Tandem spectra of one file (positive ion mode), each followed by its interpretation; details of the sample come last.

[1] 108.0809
108.0809[100](C7H10N+ precursor)  80.0497[12](C5H6N+ (loss of C2H4))  83.0822[2]  82.1028[2]
Result: Likely formula C7H9N ([M+H]+, ion C7H10N+). Estimated probability 0.83. RT 406 s.
Ranked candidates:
  3-ethylpyridine, CCc1cccnc1 as [M+H]+, p=0.28
  1-ethylpyridin-1-ium, CC[n+]1ccccc1 as [M]+, p=0.06
  other, p=0.66

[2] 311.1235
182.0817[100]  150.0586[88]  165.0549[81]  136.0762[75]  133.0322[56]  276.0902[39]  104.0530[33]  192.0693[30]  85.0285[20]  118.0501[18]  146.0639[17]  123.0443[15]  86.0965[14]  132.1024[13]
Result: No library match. Formula: undetermined. Precursor loses C5H7NO3 to 182.0817. By mass alone: 136.0762 C8H10NO+, 132.1024 C6H14NO2+, 123.0443 C7H7O2+, 118.0501 C4H8NO3+, 86.0965 C5H12N+, 85.0285 C4H5O2+. RT 42 s.

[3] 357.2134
86.0966[100](C5H12N+)  242.1497[30](C11H20N3O3+ (loss of C5H9NO2))  70.0654[13](C4H8N+)  131.1185[12](C6H15N2O+)  84.0809[12](C5H10N+)  129.1026[7](C6H13N2O+)  225.1240[6](C11H17N2O3+ (loss of C5H12N2O2))  116.0708[6](C5H10NO2+)  84.0446[5](C4H6NO+)  72.0811[4]  110.0716[4]  278.2732[3]  262.2738[3]  303.9170[3]
Result: [M+H]+ of C16H28N4O5; a weak lead is Ile-Gln-Pro, CCC(C)C(N)C(=O)NC(CCC(N)=O)C(=O)N1CCCC1C(=O)O or something close to it. Class: Carboxylic acids and derivatives. Estimated probability 0.51. RT 111 s.

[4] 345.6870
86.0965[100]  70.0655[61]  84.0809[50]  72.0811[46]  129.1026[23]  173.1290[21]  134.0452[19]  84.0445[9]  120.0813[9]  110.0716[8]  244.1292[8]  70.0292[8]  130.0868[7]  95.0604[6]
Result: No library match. Formula: undetermined. By mass alone: 130.0868 C6H12NO2+, 129.1026 C6H13N2O+, 120.0813 C8H10N+, 110.0716 C5H8N3+, 95.0604 C5H7N2+, 86.0965 C5H12N+, 84.0809 C5H10N+, 84.0445 C4H6NO+, 72.0811 C4H10N+, 70.0655 C4H8N+, 70.0292 C3H4NO+. RT 138 s.

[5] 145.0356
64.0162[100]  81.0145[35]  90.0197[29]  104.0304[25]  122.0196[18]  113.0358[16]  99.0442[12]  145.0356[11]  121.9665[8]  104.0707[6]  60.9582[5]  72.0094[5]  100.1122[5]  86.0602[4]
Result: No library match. Formula: undetermined. By mass alone: 99.0442 C5H7O2+. RT 448 s.

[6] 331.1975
86.0966[100](C5H12N+)  242.1504[19](C11H20N3O3+ (loss of C3H7NO2))  70.0655[18](C4H8N+)  157.1338[18](C8H17N2O+ (loss of C6H10N2O4))  131.1183[13](C6H15N2O+)  200.1036[12](C8H14N3O3+ (loss of C6H13NO2))  201.0880[12](C8H13N2O4+ (loss of C6H14N2O))  84.0809[11](C5H10N+)  148.0608[10](C5H10NO4+ (loss of C9H17N3O))  218.1136[9](C8H16N3O4+ (loss of C6H11NO))  84.0446[8](C4H6NO+)  184.1531[7]  72.0812[6](C4H10N+)  90.0550[4]
Result: [M+H]+ of C14H26N4O5; a weak lead is Leu-Gln-Ala, CC(C)CC(N)C(=O)NC(CCC(N)=O)C(=O)NC(C)C(=O)O or something close to it. Estimated probability 0.50. RT 73 s.

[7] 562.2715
72.0811[100](C4H10N+)  86.0966[87](C5H12N+)  245.0770[55](C9H13N2O6+)  344.1458[14](C14H22N3O7+)  215.1025[14](C9H15N2O4+)  70.0655[14](C4H8N+)  244.1289[12](C10H18N3O4+)  201.1244[12](C9H17N2O3+)  562.2759[11](C23H40N5O11+ precursor)  452.7361[10]  84.0446[9](C4H6NO+)  217.0823[9](C8H13N2O5+)  318.7136[8]  527.5361[8]
Result: Likely formula C23H39N5O11 ([M+H]+, ion C23H40N5O11+). Estimated probability 0.89. RT 144 s.

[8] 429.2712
203.1034[100](C8H15N2O4+)  70.0655[94](C4H8N+)  86.0966[40](C5H12N+)  199.1812[14](C11H23N2O+)  229.1549[10](C11H21N2O3+)  183.1496[9](C10H19N2O+)  84.0809[9](C5H10N+)  197.1292[9](C10H17N2O2+)  204.1067[7]  72.0811[7](C4H10N+)  129.1026[6](C6H13N2O+)  211.1446[6](C11H19N2O2+)  169.1337[6](C9H17N2O+)  110.0716[5](C5H8N3+)
Result: Likely formula C20H36N4O6 ([M+H]+, ion C20H37N4O6+). Class: Polypeptides. Estimated probability 0.87. RT 171 s.

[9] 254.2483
227.0817[100]  254.2479[71](C16H32NO+ precursor)  69.0702[32](C5H9+ (loss of C11H23NO))  212.2377[32](C14H30N+ (loss of C2H2O))  83.0857[23](C6H11+ (loss of C10H21NO))  97.1013[21](C7H13+ (loss of C9H19NO))  60.0449[19](C2H6NO+ (loss of C14H26))  111.1170[13](C8H15+ (loss of C8H17NO))  57.0704[13](C4H9+ (loss of C12H23NO))  55.0547[10](C4H7+ (loss of C12H25NO))  125.1329[7](C9H17+ (loss of C7H15NO))  228.0858[4]  71.0858[4]  85.1013[4]
Result: Likely formula C16H31NO ([M+H]+, ion C16H32NO+). Estimated probability 0.77. RT 365 s.

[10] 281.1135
120.0811[100](C8H10N+ (loss of C5H7NO5))  70.0654[15](C4H8N+)  74.0603[14](C3H8NO+)  84.0810[14](C5H10N+ (loss of C8H7NO5))  136.0622[13]  171.0764[11](C7H11N2O3+ (loss of C6H6O2))  121.0845[7]  72.0811[6](C4H10N+)  211.9406[6]  86.0966[6](C5H12N+ (loss of C8H5NO5))  70.0291[6](C3H4NO+)  110.0714[6]  147.1131[6]  136.0763[3]
Result: [M+H]+ of C13H16N2O5; a weak lead is H-phe-asp-oh, NC(Cc1ccccc1)C(=O)NC(CC(=O)O)C(=O)O or something close to it. Class: Carboxylic acids and derivatives. Estimated probability 0.69. RT 61 s.
Ranked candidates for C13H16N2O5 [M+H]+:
  H-phe-asp-oh, NC(Cc1ccccc1)C(=O)NC(CC(=O)O)C(=O)O, p=0.69
  other, p=0.31

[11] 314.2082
70.0655[100](C4H8N+)  169.1339[52](C9H17N2O+ (loss of C6H11NO3))  116.0709[43](C5H10NO2+ (loss of C10H18N2O2))  86.0965[37](C5H12N+)  197.1291[31](C10H17N2O2+ (loss of C5H11NO2))  173.1289[29](C8H17N2O2+ (loss of C7H11NO2))  72.0811[28](C4H10N+)  129.1026[24](C6H13N2O+ (loss of C9H15NO3))  84.0810[21](C5H10N+)  110.0716[10](C5H8N3+)  60.0449[9](C2H6NO+)  201.1242[9](C9H17N2O3+ (loss of C6H11NO))  314.2080[4](C15H28N3O4+ precursor)  84.0445[3]
Result: [M+H]+ of C15H27N3O4; a weak lead is Pro-Val-Val, CC(C)C(NC(=O)C(NC(=O)C1CCCN1)C(C)C)C(=O)O or something close to it. Estimated probability 0.60. RT 151 s.
Ranked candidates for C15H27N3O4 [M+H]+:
  Pro-Val-Val, CC(C)C(NC(=O)C(NC(=O)C1CCCN1)C(C)C)C(=O)O, p=0.60
  other, p=0.40

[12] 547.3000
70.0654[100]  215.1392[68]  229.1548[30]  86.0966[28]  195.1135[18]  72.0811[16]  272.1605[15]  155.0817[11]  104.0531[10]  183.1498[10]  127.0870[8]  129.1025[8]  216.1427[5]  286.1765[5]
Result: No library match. Ranked ion formulas (unconfirmed): C27H44N2NaO8+ 0.25. By mass alone: 155.0817 C7H11N2O2+, 129.1025 C6H13N2O+, 127.0870 C6H11N2O+, 86.0966 C5H12N+, 72.0811 C4H10N+, 70.0654 C4H8N+. RT 225 s.

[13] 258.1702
258.1702[100](C13H24NO4+ precursor)  58.0656[53](C3H8N+)  123.1172[21](C9H15+ (loss of C4H9NO4))  70.0655[18](C4H8N+ (loss of C9H16O4))  84.0809[17](C5H10N+ (loss of C8H14O4))  72.0811[15](C4H10N+ (loss of C9H14O4))  129.1027[15]  84.0445[9](C4H6NO+ (loss of C9H18O3))  172.9526[8]  130.0502[7](C5H8NO3+ (loss of C8H16O))  86.0965[7](C5H12N+ (loss of C8H12O4))  195.9691[4]  81.0701[4](C6H9+ (loss of C7H15NO4))  190.9631[3]
Result: Best ion formula, uncertain: C13H24NO4+. This spectrum alone may not be enough to confirm it. Estimated probability 0.77. RT 133 s.
Ranked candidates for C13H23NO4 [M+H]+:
  4-oxo-4-(2,2,6,6-tetramethylpiperidin-4-yl)oxybutanoic acid, CC1(C)CC(OC(=O)CCC(=O)O)CC(C)(C)N1, p=0.32
  COC(=O)CC(=O)OC1CC(C)(C)NC(C)(C)C1, p=0.05
  other, p=0.63

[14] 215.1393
172.0684[100]  169.1338[72](C9H17N2O+ (loss of CH2O2))  86.0966[61](C5H12N+ (loss of C5H7NO3))  215.1394[58](C10H19N2O3+ precursor)  120.0812[58](C8H10N+ (loss of C2H9NO3))  197.1290[49](C10H17N2O2+ (loss of H2O))  163.0629[37]  70.0655[35](C4H8N+ (loss of C6H11NO3))  101.0711[34](C4H9N2O+ (loss of C6H10O2))  116.0710[31](C5H10NO2+ (loss of C5H9NO))  129.1026[29](C6H13N2O+ (loss of C4H6O2))  187.1446[26](C9H19N2O2+ (loss of CO))  141.0664[25](C6H9N2O2+ (loss of C4H10O))  72.0811[24](C4H10N+ (loss of C6H9NO3))
Result: Composition C10H19N2O3+; not identified further. Possibly formed in the source. Estimated probability 1.00. RT 98 s.

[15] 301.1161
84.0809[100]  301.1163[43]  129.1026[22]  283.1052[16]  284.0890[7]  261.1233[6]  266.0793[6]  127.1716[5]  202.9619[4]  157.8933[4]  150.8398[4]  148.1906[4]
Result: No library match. Ranked ion formulas (unconfirmed): C14H18N2NaO4+ 0.59. If right, neutral C14H18N2O4, [M+Na]+. If C14H18N2NaO4+: assigned ions: 284.0890 C14H15NNaO4+, 283.1052 C14H16N2NaO3+, 261.1233 C14H17N2O3+, 129.1026 C6H13N2O+, 84.0809 C5H10N+. Precursor loses H2O to 283.1052. RT 379 s.

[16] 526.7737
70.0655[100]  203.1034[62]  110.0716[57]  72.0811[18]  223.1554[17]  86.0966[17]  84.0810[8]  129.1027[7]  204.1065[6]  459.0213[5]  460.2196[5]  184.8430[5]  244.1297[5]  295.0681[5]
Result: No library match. Formula: undetermined. By mass alone: 129.1027 C6H13N2O+, 110.0716 C5H8N3+, 86.0966 C5H12N+, 84.0810 C5H10N+, 72.0811 C4H10N+, 70.0655 C4H8N+. RT 139 s.

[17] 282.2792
282.2791[100](C18H36NO+ precursor)  90.9767[20]  240.2683[19](C16H34N+ (loss of C2H2O))  60.0449[15](C2H6NO+)  83.0857[14](C6H11+ (loss of C12H25NO))  69.0702[12](C5H9+)  158.9641[5]  97.1013[4](C7H13+ (loss of C11H23NO))  57.0703[4](C4H9+)  101.9778[4]  55.0547[4](C4H7+)  179.8540[3]  175.0346[3]  64.0161[3]
Result: Composition C18H36NO+; not identified further. Estimated probability 1.00. RT 416 s.
Ranked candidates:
  CCCCCCC=CCCCCCCCCNC(C)=O as [M+H]+ (in silico), p=0.13
  N-[(2S,3R)-3-hydroxyhexadecan-2-yl]acetamide, CCCCCCCCCCCCCC(O)C(C)NC(C)=O as [M+H-H2O]+, p=0.08
  other, p=0.79

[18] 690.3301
86.0966[100](C5H12N+)  72.0811[43](C4H10N+)  187.1083[31](C8H15N2O3+)  129.1027[18](C6H13N2O+)  84.0446[13](C4H6NO+)  330.1656[13]  84.0809[13](C5H10N+)  312.1561[11](C14H22N3O5+)  215.1030[10](C9H15N2O4+)  229.1193[10]  465.6594[9]  162.8707[8]  85.0083[8]  227.0661[8](C9H11N2O5+)
Result: Likely formula C28H47N7O13 ([M+H]+, ion C28H48N7O13+). This scan alone may not settle the call. Estimated probability 0.90. RT 143 s.

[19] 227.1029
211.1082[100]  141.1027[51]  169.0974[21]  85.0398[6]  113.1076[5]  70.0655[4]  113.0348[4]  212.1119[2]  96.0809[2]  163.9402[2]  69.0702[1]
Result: Composition C10H15N2O4+; not identified further. RT 93 s.

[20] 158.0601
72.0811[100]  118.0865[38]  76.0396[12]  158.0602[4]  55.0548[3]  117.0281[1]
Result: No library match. Formula: undetermined. RT 327 s.

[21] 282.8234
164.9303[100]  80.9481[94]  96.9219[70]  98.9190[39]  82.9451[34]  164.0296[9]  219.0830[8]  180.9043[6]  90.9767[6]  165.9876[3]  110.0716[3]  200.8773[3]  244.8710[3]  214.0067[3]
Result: Reads as inorganic or metal-containing ion. Estimated probability 0.80. RT 28 s.

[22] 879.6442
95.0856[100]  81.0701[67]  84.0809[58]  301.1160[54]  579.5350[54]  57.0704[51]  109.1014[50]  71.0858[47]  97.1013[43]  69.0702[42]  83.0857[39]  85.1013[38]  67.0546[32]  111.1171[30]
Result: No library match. Formula: undetermined. By mass alone: 111.1171 C8H15+, 109.1014 C8H13+, 97.1013 C7H13+, 95.0856 C7H11+, 85.1013 C6H13+, 84.0809 C5H10N+, 83.0857 C6H11+, 81.0701 C6H9+, 71.0858 C5H11+, 69.0702 C5H9+, 67.0546 C5H7+, 57.0704 C4H9+. RT 417 s.

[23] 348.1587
116.0709[100](C5H10NO2+)  157.0973[94](C7H13N2O2+ (loss of C7H13NO3S))  70.0655[64](C4H8N+)  205.1011[53](C8H17N2O2S+ (loss of C6H9NO3))  84.0809[35](C5H10N+)  72.0811[33](C4H10N+)  86.0965[32](C5H12N+)  110.0716[31](C5H8N3+)  129.1026[30](C6H13N2O+)  233.0959[21](C9H17N2O3S+ (loss of C5H9NO2))  74.0604[17](C3H8NO+)  136.0763[16](C8H10NO+)  104.0530[14](C4H10NS+)  101.0713[9](C4H9N2O+)
Result: [M+H]+ of C14H25N3O5S; a weak lead is Thr-Met-Pro, CSCCC(NC(=O)C(N)C(C)O)C(=O)N1CCCC1C(=O)O or something close to it. Class: Carboxylic acids and derivatives. Estimated probability 0.50. RT 145 s.
Ranked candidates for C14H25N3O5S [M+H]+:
  Thr-Met-Pro, CSCCC(NC(=O)C(N)C(C)O)C(=O)N1CCCC1C(=O)O, p=0.50
  other, p=0.50

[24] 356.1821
70.0655[100](C4H8N+)  84.0809[38](C5H10N+)  86.0966[27](C5H12N+)  129.1027[22](C6H13N2O+)  110.0715[21](C5H8N3+)  72.0811[19](C4H10N+)  183.1134[16](C9H15N2O2+ (loss of C7H11NO4))  356.1835[13](C16H26N3O6+ precursor)  116.0708[12](C5H10NO2+)  84.0445[12](C4H6NO+)  130.0867[11](C6H12NO2+)  239.1027[10](C11H15N2O4+ (loss of C5H11NO2))  259.1290[9](C11H19N2O5+ (loss of C5H7NO))  343.8448[9]
Result: Likely formula C16H25N3O6 ([M+H]+, ion C16H26N3O6+). Estimated probability 0.89. RT 158 s.

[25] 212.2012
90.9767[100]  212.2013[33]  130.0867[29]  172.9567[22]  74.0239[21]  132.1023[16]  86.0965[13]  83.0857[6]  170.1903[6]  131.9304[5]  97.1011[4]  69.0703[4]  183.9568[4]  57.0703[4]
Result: Best ion formula, uncertain: C13H26NO+. This spectrum alone may not be enough to confirm it. Much of the strong signal is not assigned to this ion. RT 415 s.

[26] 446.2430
129.1026[100](C6H13N2O+)  86.0965[43](C5H12N+)  187.0718[27](C7H11N2O4+)  84.0809[22](C5H10N+)  243.1340[16](C11H19N2O4+)  215.1391[15](C10H19N2O3+)  127.0870[13](C6H11N2O+)  205.0823[10](C7H13N2O5+)  244.1651[9](C11H22N3O3+)  446.2419[9](C19H36N5O5S+ precursor)  84.0445[9](C4H6NO+)  70.0655[8](C4H8N+)  175.0905[6](C7H15N2OS+)  241.0820[6](C10H13N2O5+)
Result: Best ion formula, uncertain: C19H36N5O5S+. Estimated probability 0.51. RT 53 s.

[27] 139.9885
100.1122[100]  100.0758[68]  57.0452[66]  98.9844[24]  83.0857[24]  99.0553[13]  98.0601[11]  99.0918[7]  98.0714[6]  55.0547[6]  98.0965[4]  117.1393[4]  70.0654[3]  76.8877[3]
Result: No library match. Formula: undetermined. RT 377 s.

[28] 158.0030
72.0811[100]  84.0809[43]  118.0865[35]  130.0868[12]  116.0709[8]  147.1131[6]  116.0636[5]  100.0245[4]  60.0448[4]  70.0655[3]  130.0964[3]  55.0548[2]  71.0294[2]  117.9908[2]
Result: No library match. Formula: undetermined. RT 23 s.

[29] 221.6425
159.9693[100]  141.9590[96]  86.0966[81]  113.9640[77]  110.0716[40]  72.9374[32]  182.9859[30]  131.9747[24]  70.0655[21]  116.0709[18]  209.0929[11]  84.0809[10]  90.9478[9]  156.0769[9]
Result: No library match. Formula: undetermined. RT 79 s.

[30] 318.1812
120.0811[100](C8H10N+ (loss of C9H14N2O3))  166.0865[88](C9H12NO2+ (loss of C8H12N2O))  231.1129[55](C13H15N2O2+ (loss of C4H9NO))  277.1185[49]  86.0965[37](C5H12N+)  84.0445[36](C4H6NO+)  188.0711[15](C11H10NO2+ (loss of C6H14N2O))  205.0977[14](C11H13N2O2+ (loss of C6H11NO))  232.1167[9]  186.0919[9](C12H12NO+ (loss of C5H12N2O2))  121.0844[8]  167.0897[8]  278.1221[7]  259.1080[5](C14H15N2O3+ (loss of C3H9N))
Result: Best ion formula, uncertain: C17H24N3O3+. Estimated probability 0.51. RT 232 s.

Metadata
Sample origin: Staphylococcus aureus
Acquired on: Q Exactive
Preparation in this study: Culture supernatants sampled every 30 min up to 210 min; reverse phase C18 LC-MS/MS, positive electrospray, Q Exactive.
Sample metadata: time: 090 min; medium: RPMI + 10% LB; method: C18 reverse phase, positive mode, Q Exactive; material: culture supernatant
Dataset: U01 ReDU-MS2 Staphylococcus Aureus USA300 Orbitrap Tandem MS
Tags: RPMI, CA-MHB, Exo-metabolomics
Repository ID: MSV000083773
